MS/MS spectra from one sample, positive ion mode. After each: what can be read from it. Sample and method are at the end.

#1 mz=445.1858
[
99.044   140 [C5H7O2+]
177.051   112
205.083   275
223.098   169 [C12H15O4+]
231.064   337 [C13H11O4+]
231.101   530 [C14H15O3+]
245.081   212 [C14H13O4+]
299.129   183 [C18H19O4+ (C6H10O4 lost)]
317.100   999 [C17H17O6+ (C7H12O2 lost)]
318.107   174 [C17H18O6+•]
]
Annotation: Tentative composition C24H29O8+. Another ion of the same compound would help confirm this. Retention time: 3.9 min.

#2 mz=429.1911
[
123.080   146
129.055   124 [C6H9O3+]
163.073   161
165.053   105
205.085   999 [C12H13O3+]
206.089   209
231.066   282 [C13H11O4+ (C11H18O3 lost)]
231.100   241 [C14H15O3+ (C10H14O4 lost)]
255.119   100
301.143   491 [C18H21O4+ (C6H8O3 lost)]
]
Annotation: Tentative composition C24H29O7+. Retention time: 4.0 min.

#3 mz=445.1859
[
165.053   437 [C9H9O3+]
199.075   262 [C13H11O2+]
205.085   246 [C12H13O3+]
227.070   237 [C14H11O3+]
231.101   462 [C14H15O3+]
245.080   833 [C14H13O4+]
285.076   831 [C16H13O5+ (C8H16O3 lost)]
314.114   798 [C18H18O5+•]
315.122   999 [C18H19O5+ (C6H10O3 lost)]
317.102   444 [C17H17O6+ (C7H12O2 lost)]
]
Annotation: Tentative composition C24H29O8+. Another ion of the same compound would help confirm this. Retention time: 3.8 min.

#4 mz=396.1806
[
210.091   194 [C14H12NO+ (C9H14O4 lost)]
227.107   105 [C15H15O2+ (C8H11NO3 lost)]
252.102   191 [C16H14NO2+ (C7H12O3 lost)]
253.108   175 [C13H17O5+ (C10H9N lost)]
266.116   103 [C17H16NO2+ (C6H10O3 lost)]
290.154   117 [C20H20NO+ (C3H6O4 lost)]
308.165   346 [C20H22NO2+ (C3H4O3 lost)]
336.159   999 [C21H22NO3+ (C2H4O2 lost)]
337.163   234
396.180   246 [C23H26NO5+ precursor]
]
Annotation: Tentative composition C23H26NO5+. Retention time: 3.7 min.

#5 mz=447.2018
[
129.053   82 [C6H9O3+]
165.054   76 [C9H9O3+]
205.086   999 [C12H13O3+]
206.089   130
225.112   142 [C12H17O4+]
231.065   199 [C13H11O4+]
231.102   124 [C14H15O3+]
301.143   532 [C18H21O4+ (C6H10O4 lost)]
302.146   97
317.102   166 [C17H17O6+ (C7H14O2 lost)]
]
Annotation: Likely formula C24H30O8 ([M+H]+, ion C24H31O8+). Retention time: 4.0 min.

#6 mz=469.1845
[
231.062   152 [C11H12NaO4+]
245.077   263 [C12H14NaO4+]
246.082   48
297.147   31
341.136   192
342.139   62
425.193   164 [C23H30NaO6+ (CO2 lost)]
426.199   32
451.173   64 [C24H28NaO7+ (H2O lost)]
469.184   999 [C24H30NaO8+ precursor]
]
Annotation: Likely formula C24H30O8 ([M+Na]+, ion C24H30NaO8+). Retention time: 4.0 min.
Possible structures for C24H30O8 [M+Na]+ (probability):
CC=CCCC(=O)CC(C1OC(CCC)=C(C=CC(=O)O)C1=O)C1(C)OC(=O)C(C)=C1O: 0.49
none of these: 0.51

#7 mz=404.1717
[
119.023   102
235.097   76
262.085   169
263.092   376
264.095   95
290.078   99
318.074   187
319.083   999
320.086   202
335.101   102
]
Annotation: Formula candidates: C21H26NO7+ (score 0.57, explains 84%). Under C21H26NO7+: peaks explained: 263.092 C14H15O5+, 235.097 C13H15O4+. Retention time: 3.2 min.

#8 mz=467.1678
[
179.068   60
231.062   97 [C11H12NaO4+]
245.077   60 [C12H14NaO4+]
267.126   55
271.097   99 [C16H15O4+ (C8H13NaO4 lost)]
339.117   128 [C18H20NaO5+ (C6H8O3 lost)]
340.125   54
423.175   76 [C23H28NaO6+ (CO2 lost)]
449.165   53
467.167   999 [C24H28NaO8+ precursor]
]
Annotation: Tentative composition C24H28NaO8+. Retention time: 3.8 min.

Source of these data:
Source: Wardomyces inflatus
Instrument: impact HD
Preparation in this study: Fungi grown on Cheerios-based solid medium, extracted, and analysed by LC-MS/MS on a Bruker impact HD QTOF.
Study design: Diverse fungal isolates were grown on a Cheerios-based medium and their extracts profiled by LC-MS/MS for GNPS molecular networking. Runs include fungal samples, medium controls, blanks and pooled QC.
Medium: Cheerios-based medium
Material: fungal culture extract
Project: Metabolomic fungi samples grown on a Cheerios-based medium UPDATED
